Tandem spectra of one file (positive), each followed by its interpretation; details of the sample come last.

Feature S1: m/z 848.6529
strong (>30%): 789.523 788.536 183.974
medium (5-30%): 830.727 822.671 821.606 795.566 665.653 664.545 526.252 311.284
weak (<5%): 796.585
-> Ion formula probably C50H91NO7P+. A better scan would help confirm this. Much of the strong signal is not assigned to this ion. tR 22.8 min.

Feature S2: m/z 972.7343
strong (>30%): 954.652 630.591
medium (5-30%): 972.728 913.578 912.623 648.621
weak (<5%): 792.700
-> Ion formula probably C54H102NO13+. Much of the strong signal is not assigned to this ion. tR 22.9 min.

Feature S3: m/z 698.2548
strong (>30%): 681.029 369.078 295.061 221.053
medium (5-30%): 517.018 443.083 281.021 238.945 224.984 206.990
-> Reads as siloxane background ion. A better scan would help confirm this. tR 23.0 min.

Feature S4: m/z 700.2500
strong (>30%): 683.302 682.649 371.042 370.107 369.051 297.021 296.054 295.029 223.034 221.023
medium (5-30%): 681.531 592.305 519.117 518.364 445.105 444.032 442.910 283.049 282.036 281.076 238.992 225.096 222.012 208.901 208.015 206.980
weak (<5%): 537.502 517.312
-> Reads as siloxane background ion. A better scan would help confirm this. tR 23.0 min.

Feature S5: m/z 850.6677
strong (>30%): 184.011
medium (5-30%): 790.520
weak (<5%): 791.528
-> Ion formula C50H93NO7P+; adduct and structure open. A better scan would help confirm this. tR 23.1 min.

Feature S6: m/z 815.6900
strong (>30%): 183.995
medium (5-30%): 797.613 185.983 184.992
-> Ion formula probably C47H94N2O6P+. The selected precursor is its M+2 isotope peak. tR 23.1 min.

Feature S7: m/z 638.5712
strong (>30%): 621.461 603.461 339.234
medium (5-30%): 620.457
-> Ion formula probably C39H76NO5+. A better scan would help confirm this. Much of the strong signal is not assigned to this ion. tR 23.3 min.

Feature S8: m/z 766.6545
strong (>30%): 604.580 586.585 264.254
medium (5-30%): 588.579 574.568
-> Ion formula C46H88NO7+; adduct and structure open. A better scan would help confirm this. tR 23.4 min.

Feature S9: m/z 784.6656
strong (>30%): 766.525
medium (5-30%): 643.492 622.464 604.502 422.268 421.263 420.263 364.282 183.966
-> Ion formula C46H90NO8+; adduct and structure open. A better scan would help confirm this. Much of the strong signal is not assigned to this ion. tR 23.5 min.

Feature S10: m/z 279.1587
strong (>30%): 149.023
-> Ion C16H23O4+, likely [M+H]+ of C16H22O4; structure open. A better scan would help confirm this. tR 23.5 min.
Peaks: m/z 149.023 C8H5O3+
Candidates for C16H22O4 [M+H]+, with the chance of each: Dibutyl phthalate, CCCCOC(=O)c1ccccc1C(=O)OCCCC: 0.15; Octyl hydrogen phthalate, CCCCCCCCOC(=O)c1ccccc1C(=O)O: 0.05; Diisobutyl phthalate, CC(C)COC(=O)c1ccccc1C(=O)OCC(C)C: 0.05; something else: 0.75

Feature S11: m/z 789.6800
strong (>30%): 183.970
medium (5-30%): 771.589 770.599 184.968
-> Ion formula probably C45H94N2O6P+. A better scan would help confirm this. Much of the strong signal is not assigned to this ion. tR 23.6 min.

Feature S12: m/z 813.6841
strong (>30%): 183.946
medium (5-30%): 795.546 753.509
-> Ion formula probably C47H94N2O6P+. A better scan would help confirm this. Much of the strong signal is not assigned to this ion. tR 23.8 min.

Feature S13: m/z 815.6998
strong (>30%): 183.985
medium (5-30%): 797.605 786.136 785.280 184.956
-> Ion formula probably C47H96N2O6P+. Much of the strong signal is not assigned to this ion. tR 23.8 min.

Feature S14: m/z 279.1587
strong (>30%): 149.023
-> Ion C16H23O4+, likely [M+H]+ of C16H22O4; structure open. Class: Benzene and substituted derivatives. tR 23.9 min.
Peaks: m/z 149.023 C8H5O3+
Candidates for C16H22O4 [M+H]+, with the chance of each: Dibutyl phthalate, CCCCOC(=O)c1ccccc1C(=O)OCCCC: 0.27; Diisobutyl phthalate, CC(C)COC(=O)c1ccccc1C(=O)OCC(C)C: 0.07; Octyl hydrogen phthalate, CCCCCCCCOC(=O)c1ccccc1C(=O)O: 0.06; something else: 0.60

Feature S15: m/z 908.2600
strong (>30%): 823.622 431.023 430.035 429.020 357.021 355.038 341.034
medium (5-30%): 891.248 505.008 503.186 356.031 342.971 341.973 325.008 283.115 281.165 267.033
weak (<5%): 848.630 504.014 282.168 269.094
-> Reads as siloxane background ion. A better scan would help confirm this. tR 24.0 min.

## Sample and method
Sample origin: Homo sapiens
Instrument: LTQ Velos ETD
Preparation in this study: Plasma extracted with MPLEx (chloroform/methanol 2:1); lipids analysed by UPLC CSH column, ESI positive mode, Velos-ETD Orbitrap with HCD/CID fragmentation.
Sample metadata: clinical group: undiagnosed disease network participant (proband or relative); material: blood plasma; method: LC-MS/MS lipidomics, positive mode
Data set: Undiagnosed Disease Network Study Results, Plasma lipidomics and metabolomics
